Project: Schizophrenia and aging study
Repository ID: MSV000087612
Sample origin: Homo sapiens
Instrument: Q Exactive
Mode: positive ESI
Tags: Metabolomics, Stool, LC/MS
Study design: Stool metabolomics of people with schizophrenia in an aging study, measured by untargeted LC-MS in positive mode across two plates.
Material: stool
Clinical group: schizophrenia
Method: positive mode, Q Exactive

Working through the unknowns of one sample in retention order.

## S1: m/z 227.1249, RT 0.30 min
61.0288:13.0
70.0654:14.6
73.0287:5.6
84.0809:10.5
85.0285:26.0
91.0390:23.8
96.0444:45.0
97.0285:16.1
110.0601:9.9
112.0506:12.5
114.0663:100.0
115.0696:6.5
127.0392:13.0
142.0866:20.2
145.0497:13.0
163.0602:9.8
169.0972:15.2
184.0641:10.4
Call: The ion at 114.0663 would be the monomer if this is a proton-bound dimer. Low-mass fragments fit 169.0972 C8H13N2O2+, 114.0663 C4H8N3O+, 112.0506 C4H6N3O+, 91.0390 C3H7O3+, 84.0809 C5H10N+, 73.0287 C3H5O2+, 61.0288 C2H5O2+. Candidate ion formulas, none certain: C8H15N6O2+ (score 0.22, explains 68%). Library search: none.

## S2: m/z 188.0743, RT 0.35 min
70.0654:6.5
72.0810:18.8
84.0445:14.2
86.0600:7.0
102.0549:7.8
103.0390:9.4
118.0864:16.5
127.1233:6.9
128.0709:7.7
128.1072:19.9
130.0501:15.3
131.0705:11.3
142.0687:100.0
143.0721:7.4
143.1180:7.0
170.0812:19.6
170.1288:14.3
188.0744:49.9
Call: Mass differences fit CH2O2 to 142.0687. Candidate ion formulas, none certain: C8H14NO2S+ (score 0.65, explains 56%). Assuming C8H14NO2S+: peaks explained: 142.0687 C7H12NS+, 128.1072 C7H14NO+, 128.0709 C6H10NO2+, 118.0864 C5H12NO2+, 102.0549 C4H8NO2+, 86.0600 C4H8NO+, 84.0445 C4H6NO+, 72.0810 C4H10N+, 70.0654 C4H8N+. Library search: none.

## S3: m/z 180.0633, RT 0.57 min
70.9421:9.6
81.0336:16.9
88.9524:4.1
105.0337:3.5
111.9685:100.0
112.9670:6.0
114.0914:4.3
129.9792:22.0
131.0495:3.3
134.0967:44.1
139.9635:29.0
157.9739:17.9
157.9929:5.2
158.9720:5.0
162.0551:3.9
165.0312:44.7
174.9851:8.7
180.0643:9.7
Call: The ion is C7H11NNaO3+. Another ion of the same compound would help confirm this. Some main peaks are unassigned, so the spectrum may be mixed.

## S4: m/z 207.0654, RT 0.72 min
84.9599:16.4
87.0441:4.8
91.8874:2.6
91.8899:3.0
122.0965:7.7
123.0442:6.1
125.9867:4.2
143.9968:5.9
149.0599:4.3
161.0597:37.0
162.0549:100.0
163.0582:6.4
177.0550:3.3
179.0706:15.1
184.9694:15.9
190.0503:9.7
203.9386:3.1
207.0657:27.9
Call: Reads as calcium adduct ion (CaC5H15N2O4+). Estimated probability 0.79.

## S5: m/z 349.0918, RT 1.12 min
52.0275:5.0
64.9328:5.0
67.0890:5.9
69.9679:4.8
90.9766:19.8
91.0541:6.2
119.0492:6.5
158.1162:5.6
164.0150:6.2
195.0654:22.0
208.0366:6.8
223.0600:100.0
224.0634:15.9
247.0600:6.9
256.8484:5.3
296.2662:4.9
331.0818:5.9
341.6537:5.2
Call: Candidate ion formulas, none certain: C17H17O8+ (score 0.95, explains 47%). If right, neutral C17H16O8, [M+H]+. Assuming C17H17O8+: fragment formulas: 331.0818 C17H15O7+, 247.0600 C13H11O5+, 223.0600 C11H11O5+, 195.0654 C10H11O4+, 119.0492 C8H7O+, 91.0541 C7H7+. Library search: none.

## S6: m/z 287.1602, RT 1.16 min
81.0336:6.2 <C5H5O+>
84.0809:100.0 <C5H10N+>
85.0843:6.3
86.0965:5.0 <C5H12N+>
90.9766:57.0
197.0585:4.4
199.9646:4.4
202.0920:4.4
208.8832:13.5
220.9345:17.6
223.1438:7.2 <C12H19N2O2+>
226.8932:11.6
236.8787:6.9
241.1545:35.2 <C12H21N2O3+>
242.1582:6.2
254.8886:4.4
264.8727:18.6
287.1602:18.9 <precursor>
Call: Tentative composition C13H23N2O5+. Another ion of the same compound would help confirm this. Estimated probability 0.59.

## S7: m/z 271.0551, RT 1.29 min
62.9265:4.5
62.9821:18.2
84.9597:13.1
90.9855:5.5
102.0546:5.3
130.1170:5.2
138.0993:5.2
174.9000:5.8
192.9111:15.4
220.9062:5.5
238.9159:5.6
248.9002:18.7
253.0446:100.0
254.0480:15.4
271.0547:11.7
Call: Reads as inorganic or metal-containing ion. Estimated probability 0.80.

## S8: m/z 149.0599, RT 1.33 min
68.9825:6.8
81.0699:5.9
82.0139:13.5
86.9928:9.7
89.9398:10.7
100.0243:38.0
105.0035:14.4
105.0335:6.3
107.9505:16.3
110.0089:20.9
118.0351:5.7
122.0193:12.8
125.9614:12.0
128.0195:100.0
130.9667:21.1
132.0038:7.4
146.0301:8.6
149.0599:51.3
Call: Tentative composition C9H9O2+. May be an in-source fragment. Some main peaks are unassigned, so the spectrum may be mixed.

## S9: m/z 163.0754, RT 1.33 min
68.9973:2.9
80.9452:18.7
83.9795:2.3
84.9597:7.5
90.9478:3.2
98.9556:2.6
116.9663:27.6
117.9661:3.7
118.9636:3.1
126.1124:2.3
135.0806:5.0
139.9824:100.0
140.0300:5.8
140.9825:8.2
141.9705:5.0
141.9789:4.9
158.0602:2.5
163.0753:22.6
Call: Tentative composition C10H11O2+. Another ion of the same compound would help confirm this. Some main peaks are unassigned, so the spectrum may be mixed.

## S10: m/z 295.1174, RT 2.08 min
80.9480:7.2
85.0284:6.4 <C4H5O2+>
86.0966:5.5
90.9766:28.1
113.0233:5.9 <C5H5O3+>
123.0442:6.2 <C7H7O2+>
131.1183:5.9
136.0760:39.2
149.0598:100.0 <C9H9O2+>
150.0634:9.5
165.0546:5.4 <C9H9O3+>
189.0910:5.5 <C12H13O2+>
199.0758:21.6 <C13H11O2+>
217.0859:20.5 <C13H13O3+>
259.0960:20.1 <C15H15O4+>
277.1069:53.5 <C15H17O5+>
278.1112:8.7
295.1153:5.4 <precursor>
Call: Tentative composition C15H19O6+. Estimated probability 0.89.

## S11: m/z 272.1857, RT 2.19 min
58.0656:82.6 <C3H8N+>
59.0689:2.9
81.0699:8.9 <C6H9+>
84.0808:6.5 <C5H10N+>
84.9596:3.4
90.9766:8.8
115.0391:4.8 <C5H7O3+>
123.1170:20.3 <C9H15+>
140.1435:6.3 <C9H18N+>
154.8913:2.7
179.9007:2.3
192.9108:5.9
197.7980:2.8
225.0343:2.6
231.0627:8.9
232.9261:3.6
248.9005:6.9
272.1856:100.0 <precursor>
Call: C14H26NO4+; most likely C14H25NO4 as [M+H]+. No structure assigned. This scan alone may not settle the call. Estimated probability 0.92.
Chance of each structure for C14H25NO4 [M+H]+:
- CC1(C)CC(OC(=O)CCCC(=O)O)CC(C)(C)N1 36%
- COC(=O)CCC(=O)OC1CC(C)(C)NC(C)(C)C1 29%
- CC(CC(=O)OC1CC(C)(C)NC(C)(C)C1)C(=O)O 7%
- other 28%

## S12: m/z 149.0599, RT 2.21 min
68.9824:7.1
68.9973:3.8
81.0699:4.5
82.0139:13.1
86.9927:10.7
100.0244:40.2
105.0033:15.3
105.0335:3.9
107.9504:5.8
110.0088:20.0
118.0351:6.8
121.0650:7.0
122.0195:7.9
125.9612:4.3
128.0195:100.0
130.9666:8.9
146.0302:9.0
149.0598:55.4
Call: Tentative composition C9H9O2+. Another ion of the same compound would help confirm this. Some main peaks are unassigned, so the spectrum may be mixed.

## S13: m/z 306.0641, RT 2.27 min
51.9021:2.8
70.0654:7.5
82.0213:3.5
90.9766:11.3
91.8881:5.5
97.0650:4.5 <C6H9O+>
102.9665:3.7
116.0707:8.4
117.0700:10.8 <C9H9+>
131.0494:100.0 <C9H7O+>
149.0599:38.9 <C9H9O2+>
163.0753:11.1 <C10H11O2+>
191.0704:7.5
209.0809:8.9 <C11H13O4+>
229.0164:28.8 <C9H9O5S+>
259.9710:4.1
289.0378:41.3 <C11H13O7S+>
290.0409:10.7
Call: Tentative composition C11H16NO7S+. Estimated probability 0.70.
Chance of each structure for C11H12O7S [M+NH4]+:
- O=C1CCC(Cc2ccc(O)c(OS(=O)(=O)O)c2)O1 16%
- O=C1CCC(Cc2ccc(OS(=O)(=O)O)c(O)c2)O1 4%
- other 80%

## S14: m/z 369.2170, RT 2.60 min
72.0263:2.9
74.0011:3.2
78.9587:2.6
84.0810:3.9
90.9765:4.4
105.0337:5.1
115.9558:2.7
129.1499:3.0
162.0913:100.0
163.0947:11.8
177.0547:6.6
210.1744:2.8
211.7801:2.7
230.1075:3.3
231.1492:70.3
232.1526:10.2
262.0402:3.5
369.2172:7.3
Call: Candidate ion formulas, none certain: C22H29N2O3+ (score 0.59, explains 48%). If right, neutral C22H28N2O3, [M+H]+. Assuming C22H29N2O3+: fragment formulas: 231.1492 C14H19N2O+, 177.0547 C10H9O3+, 162.0913 C10H12NO+, 105.0337 C7H5O+. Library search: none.

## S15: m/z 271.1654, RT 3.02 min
55.0547:8.3 <C4H7+>
83.0605:7.5 <C4H7N2+>
83.0857:6.7 <C6H11+>
84.0444:39.2 <C4H6NO+>
90.9766:23.4
91.8879:6.9
97.1012:12.6 <C7H13+>
101.0710:15.5 <C4H9N2O+>
123.0804:9.9 <C8H11O+>
125.0963:32.7 <C8H13O+>
129.0661:26.5 <C5H9N2O2+>
130.0501:100.0 <C5H8NO3+>
138.0916:7.8 <C8H12NO+>
142.1228:14.0 <C8H16NO+>
147.0763:29.9 <C5H11N2O3+>
158.0814:40.6 <C7H12NO3+>
248.8997:11.4
271.1654:7.8 <precursor>
Call: Probably FA 8:1 amide of glutamine, C13H22N2O4, as [M+H]+. Estimated probability 0.73.

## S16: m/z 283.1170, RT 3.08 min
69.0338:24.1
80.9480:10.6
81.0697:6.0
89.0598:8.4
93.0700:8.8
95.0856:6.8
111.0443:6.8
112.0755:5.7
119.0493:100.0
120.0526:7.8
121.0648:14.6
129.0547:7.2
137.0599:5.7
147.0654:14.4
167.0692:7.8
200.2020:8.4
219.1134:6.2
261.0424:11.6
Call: Mass differences fit C6H10O5 to 121.0648. Low-mass fragments fit 147.0654 C6H11O4+, 137.0599 C8H9O2+, 129.0547 C6H9O3+, 121.0648 C8H9O+, 112.0755 C6H10NO+, 111.0443 C6H7O2+, 95.0856 C7H11+, 93.0700 C7H9+, 89.0598 C4H9O2+, 81.0697 C6H9+, 69.0338 C4H5O+. Candidate ion formulas, none certain: C14H19O6+ (score 0.09, explains 63%). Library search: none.

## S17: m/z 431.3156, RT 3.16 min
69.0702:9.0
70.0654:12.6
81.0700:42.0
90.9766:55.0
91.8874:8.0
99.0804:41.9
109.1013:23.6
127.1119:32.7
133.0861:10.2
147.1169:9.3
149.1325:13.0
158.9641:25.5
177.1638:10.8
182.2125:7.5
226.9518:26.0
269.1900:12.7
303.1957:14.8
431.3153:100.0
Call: Low-mass fragments fit 149.1325 C11H17+, 147.1169 C11H15+, 133.0861 C6H13O3+, 127.1119 C8H15O+, 109.1013 C8H13+, 99.0804 C6H11O+, 81.0700 C6H9+, 70.0654 C4H8N+, 69.0702 C5H9+. Often a marker: 133.0861 (polyethylene glycol unit), 70.0654 (proline immonium); isomers are possible. No formula scored well. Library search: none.

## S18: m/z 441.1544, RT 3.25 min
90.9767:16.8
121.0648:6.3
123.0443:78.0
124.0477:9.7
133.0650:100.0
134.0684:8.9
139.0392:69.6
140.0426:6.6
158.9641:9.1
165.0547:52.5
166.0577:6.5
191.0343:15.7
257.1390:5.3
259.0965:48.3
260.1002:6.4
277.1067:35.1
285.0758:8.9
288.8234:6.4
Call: Low-mass fragments fit 139.0392 C7H7O3+, 123.0443 C7H7O2+, 121.0648 C8H9O+. No formula scored well. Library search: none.

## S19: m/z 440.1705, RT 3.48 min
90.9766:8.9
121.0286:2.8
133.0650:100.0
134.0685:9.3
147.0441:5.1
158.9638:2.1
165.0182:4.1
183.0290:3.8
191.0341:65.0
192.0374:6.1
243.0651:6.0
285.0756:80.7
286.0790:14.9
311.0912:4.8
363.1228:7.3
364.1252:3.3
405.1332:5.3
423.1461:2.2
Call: Candidate ion formulas, none certain: C16H30N3O9S+ (score 0.11, explains 78%). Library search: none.

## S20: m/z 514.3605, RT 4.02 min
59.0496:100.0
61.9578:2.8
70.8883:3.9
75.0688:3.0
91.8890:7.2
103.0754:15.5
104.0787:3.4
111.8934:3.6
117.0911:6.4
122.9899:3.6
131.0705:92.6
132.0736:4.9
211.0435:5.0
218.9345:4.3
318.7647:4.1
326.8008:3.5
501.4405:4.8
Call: Low-mass fragments fit 131.0705 C6H11O3+, 117.0911 C6H13O2+, 103.0754 C5H11O2+, 59.0496 C3H7O+. No formula scored well. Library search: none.

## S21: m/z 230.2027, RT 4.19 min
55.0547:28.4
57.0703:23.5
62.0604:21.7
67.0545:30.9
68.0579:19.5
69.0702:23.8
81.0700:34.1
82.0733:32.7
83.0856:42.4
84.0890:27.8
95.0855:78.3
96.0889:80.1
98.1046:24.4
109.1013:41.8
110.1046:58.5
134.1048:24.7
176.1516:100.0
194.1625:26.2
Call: Tentative composition C13H26NO2+. The selected precursor is its M+2 isotope peak.

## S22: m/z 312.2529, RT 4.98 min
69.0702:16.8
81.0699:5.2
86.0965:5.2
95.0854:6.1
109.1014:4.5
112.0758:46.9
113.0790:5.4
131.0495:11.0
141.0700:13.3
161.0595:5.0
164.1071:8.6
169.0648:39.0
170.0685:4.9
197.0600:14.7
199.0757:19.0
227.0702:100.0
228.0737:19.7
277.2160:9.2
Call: The ion is C18H34NO3+. Some main peaks are unassigned, so the spectrum may be mixed.

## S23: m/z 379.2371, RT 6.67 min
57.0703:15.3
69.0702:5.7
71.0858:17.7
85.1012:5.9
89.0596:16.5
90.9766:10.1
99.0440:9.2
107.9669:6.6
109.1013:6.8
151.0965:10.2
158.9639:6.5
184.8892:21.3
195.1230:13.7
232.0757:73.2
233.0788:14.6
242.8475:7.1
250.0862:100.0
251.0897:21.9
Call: Tentatively Octocrylene, CCCCC(CC)COC(=O)C(C#N)=C(c1ccccc1)c1ccccc1 (C24H27NO2, [M+NH4]+). Some main peaks are unassigned, so the spectrum may be mixed.

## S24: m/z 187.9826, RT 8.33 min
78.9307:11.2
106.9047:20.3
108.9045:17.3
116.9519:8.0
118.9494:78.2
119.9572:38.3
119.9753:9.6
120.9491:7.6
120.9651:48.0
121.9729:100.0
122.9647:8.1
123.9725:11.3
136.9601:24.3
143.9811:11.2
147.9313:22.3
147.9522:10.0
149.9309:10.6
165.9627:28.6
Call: Reads as inorganic or metal-containing ion. Estimated probability 0.80.
